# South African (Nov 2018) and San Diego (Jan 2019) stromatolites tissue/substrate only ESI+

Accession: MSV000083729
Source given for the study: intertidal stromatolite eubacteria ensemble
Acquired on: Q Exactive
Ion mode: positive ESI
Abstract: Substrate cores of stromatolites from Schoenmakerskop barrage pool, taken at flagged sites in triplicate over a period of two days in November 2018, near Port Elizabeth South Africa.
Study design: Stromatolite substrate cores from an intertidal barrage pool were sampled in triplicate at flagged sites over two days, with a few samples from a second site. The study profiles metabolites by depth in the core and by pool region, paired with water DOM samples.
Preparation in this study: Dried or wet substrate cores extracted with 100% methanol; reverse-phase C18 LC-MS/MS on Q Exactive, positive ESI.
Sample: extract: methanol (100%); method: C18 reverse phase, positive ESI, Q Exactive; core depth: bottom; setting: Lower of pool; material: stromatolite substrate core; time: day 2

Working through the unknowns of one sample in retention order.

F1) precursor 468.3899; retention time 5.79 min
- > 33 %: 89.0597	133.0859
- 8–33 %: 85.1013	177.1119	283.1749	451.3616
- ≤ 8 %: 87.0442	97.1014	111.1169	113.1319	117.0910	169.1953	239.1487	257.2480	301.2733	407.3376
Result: C24H54NO7+; most likely C24H50O7 as [M+NH4]+. No structure assigned. Class: Organooxygen compounds.
Structure candidates for C24H50O7 [M+NH4]+, most likely first: Hexaethylene glycol monododecyl ether, CCCCCCCCCCCCOCCOCCOCCOCCOCCOCCO: 0.38 | CCCCCCCCCCC(C)OCCOCCOCCOCCOCCOCCO (in silico): 0.05 | none of these: 0.57

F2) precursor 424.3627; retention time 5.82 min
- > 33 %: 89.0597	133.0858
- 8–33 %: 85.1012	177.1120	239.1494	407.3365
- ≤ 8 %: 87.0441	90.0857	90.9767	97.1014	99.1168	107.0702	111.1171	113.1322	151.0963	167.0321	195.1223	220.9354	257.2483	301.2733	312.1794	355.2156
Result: [M+NH4]+ of C22H46O6; probably Laureth-5, CCCCCCCCCCCCOCCOCCOCCOCCOCCO or a near isomer. Class: Organooxygen compounds.
Structure candidates for C22H46O6 [M+NH4]+, most likely first: Laureth-5, CCCCCCCCCCCCOCCOCCOCCOCCOCCO: 0.82 | none of these: 0.18

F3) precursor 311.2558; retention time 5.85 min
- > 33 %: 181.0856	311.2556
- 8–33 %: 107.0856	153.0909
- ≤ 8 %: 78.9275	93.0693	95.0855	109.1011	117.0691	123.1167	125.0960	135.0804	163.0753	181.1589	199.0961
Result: Ion formula C17H36NaO3+; adduct and structure open. This ion alone may not settle the call.

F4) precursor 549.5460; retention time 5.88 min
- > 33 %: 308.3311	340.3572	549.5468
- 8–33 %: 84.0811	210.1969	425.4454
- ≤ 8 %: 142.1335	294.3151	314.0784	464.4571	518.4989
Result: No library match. Formula candidates: C34H69N4O+ 0.55. Top candidate: [M+H]+ of C34H68N4O. Low-mass fragments fit 84.0811 C5H10N+.

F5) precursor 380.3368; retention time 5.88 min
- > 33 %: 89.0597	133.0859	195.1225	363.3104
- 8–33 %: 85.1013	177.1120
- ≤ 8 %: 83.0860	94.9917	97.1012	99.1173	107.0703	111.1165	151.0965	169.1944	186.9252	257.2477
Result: [M+NH4]+ of C20H42O5; probably 3,6,9,12-Tetraoxatetracosan-1-ol, CCCCCCCCCCCCOCCOCCOCCOCCO or a near isomer. Class: Organooxygen compounds.
Structure candidates for C20H42O5 [M+NH4]+, most likely first: 3,6,9,12-Tetraoxatetracosan-1-ol, CCCCCCCCCCCCOCCOCCOCCOCCO: 0.83 | 2-[2-[2-[2-(3-methylundecoxy)ethoxy]ethoxy]ethoxy]ethanol, CCCCCCCCC(C)CCOCCOCCOCCOCCO: 0.06 | none of these: 0.11

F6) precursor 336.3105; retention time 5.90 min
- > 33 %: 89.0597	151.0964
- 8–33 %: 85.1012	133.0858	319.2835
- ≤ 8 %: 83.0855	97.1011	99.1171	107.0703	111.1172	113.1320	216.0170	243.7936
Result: [M+NH4]+ of C18H38O4; probably Triethylene Glycol Monododecyl Ether, CCCCCCCCCCCCOCCOCCOCCO or a near isomer. Class: Organooxygen compounds.
Structure candidates for C18H38O4 [M+NH4]+, most likely first: Triethylene Glycol Monododecyl Ether, CCCCCCCCCCCCOCCOCCOCCO: 0.72 | 2-[2-[2-(10-methylundecoxy)ethoxy]ethoxy]ethanol, CC(C)CCCCCCCCCOCCOCCOCCO: 0.06 | 2-[2-[2-(3-methylundecoxy)ethoxy]ethoxy]ethanol, CCCCCCCCC(C)CCOCCOCCOCCO: 0.05 | 2-[2-[2-(9-methylundecoxy)ethoxy]ethoxy]ethanol, CCC(C)CCCCCCCCOCCOCCOCCO: 0.04 | 2-[2-[2-(5-methylundecoxy)ethoxy]ethoxy]ethanol, CCCCCCC(C)CCCCOCCOCCOCCO: 0.03 | none of these: 0.10

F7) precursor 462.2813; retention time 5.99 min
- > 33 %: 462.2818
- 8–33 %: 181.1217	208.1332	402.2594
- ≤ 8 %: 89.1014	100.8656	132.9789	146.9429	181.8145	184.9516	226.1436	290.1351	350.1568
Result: Ion formula probably C24H41NNaO6+.

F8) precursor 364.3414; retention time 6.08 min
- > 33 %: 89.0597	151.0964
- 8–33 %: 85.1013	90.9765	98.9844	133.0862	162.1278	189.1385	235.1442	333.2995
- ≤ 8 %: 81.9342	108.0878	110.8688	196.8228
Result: Tentatively 2-[2-(2-tetradecoxyethoxy)ethoxy]ethanol, CCCCCCCCCCCCCCOCCOCCOCCO or a related isomer (C20H42O4, [M+NH4]+). Class: Organooxygen compounds.
Structure candidates for C20H42O4 [M+NH4]+, most likely first: 2-[2-(2-tetradecoxyethoxy)ethoxy]ethanol, CCCCCCCCCCCCCCOCCOCCOCCO: 0.34 | none of these: 0.66

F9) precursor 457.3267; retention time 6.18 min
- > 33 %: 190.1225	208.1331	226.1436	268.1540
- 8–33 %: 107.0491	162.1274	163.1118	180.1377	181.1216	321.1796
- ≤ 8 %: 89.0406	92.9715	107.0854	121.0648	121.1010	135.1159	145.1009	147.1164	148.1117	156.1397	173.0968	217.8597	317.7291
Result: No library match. Formula candidates: C24H45N2O6+ 0.59. Low-mass fragments fit 163.1118 C11H15O+, 162.1274 C11H16N+, 121.1010 C9H13+, 121.0648 C8H9O+, 107.0491 C7H7O+.

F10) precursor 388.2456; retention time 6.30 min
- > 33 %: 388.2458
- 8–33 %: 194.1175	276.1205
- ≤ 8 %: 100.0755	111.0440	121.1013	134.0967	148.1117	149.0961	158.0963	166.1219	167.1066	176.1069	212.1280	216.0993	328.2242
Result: C21H35NNaO4+; most likely C21H35NO4 as [M+Na]+. No structure assigned. This ion alone may not settle the call.

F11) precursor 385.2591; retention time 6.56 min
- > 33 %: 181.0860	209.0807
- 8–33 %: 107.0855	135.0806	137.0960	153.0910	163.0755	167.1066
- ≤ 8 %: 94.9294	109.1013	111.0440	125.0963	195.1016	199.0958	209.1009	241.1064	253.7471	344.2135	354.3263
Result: C21H37O6+; most likely C21H36O6 as [M+H]+. No structure assigned.

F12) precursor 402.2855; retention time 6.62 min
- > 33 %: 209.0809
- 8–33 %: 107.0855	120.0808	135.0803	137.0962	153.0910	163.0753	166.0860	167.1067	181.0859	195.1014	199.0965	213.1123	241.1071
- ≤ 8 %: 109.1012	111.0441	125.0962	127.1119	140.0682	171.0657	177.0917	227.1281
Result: Ion formula probably C21H40NO6+.

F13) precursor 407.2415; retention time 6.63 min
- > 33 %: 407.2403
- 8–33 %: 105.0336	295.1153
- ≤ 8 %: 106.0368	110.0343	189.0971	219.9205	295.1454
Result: Ion formula probably C21H36NaO6+. This ion alone may not settle the call.

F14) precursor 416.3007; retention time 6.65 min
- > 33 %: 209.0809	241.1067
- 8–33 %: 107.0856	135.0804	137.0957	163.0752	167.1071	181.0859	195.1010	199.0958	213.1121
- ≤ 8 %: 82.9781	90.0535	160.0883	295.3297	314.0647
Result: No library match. No confident formula. Low-mass fragments fit 167.1071 C10H15O2+, 135.0804 C9H11O+, 107.0856 C8H11+.

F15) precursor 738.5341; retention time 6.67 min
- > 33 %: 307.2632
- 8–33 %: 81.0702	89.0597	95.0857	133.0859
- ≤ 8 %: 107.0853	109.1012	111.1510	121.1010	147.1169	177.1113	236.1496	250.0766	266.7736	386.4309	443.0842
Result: Tentatively CCCCCC=CCC=CCCCCCCCC(=O)OCCOCCOCCOCCOCCOCCOCCOCCOCCOCCO or a related isomer (C38H72O12, [M+NH4]+). Class: Fatty Acyls.
Structure candidates for C38H72O12 [M+NH4]+, most likely first: CCCCCC=CCC=CCCCCCCCC(=O)OCCOCCOCCOCCOCCOCCOCCOCCOCCOCCO: 0.70 | none of these: 0.30

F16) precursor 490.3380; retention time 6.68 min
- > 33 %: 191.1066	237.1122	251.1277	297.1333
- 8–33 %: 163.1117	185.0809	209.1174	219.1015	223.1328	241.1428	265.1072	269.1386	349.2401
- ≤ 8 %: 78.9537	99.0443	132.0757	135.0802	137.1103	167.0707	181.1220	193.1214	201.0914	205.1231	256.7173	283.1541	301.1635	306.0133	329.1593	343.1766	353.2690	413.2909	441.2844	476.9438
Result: Ion formula probably C25H48NO8+. This ion alone may not settle the call.
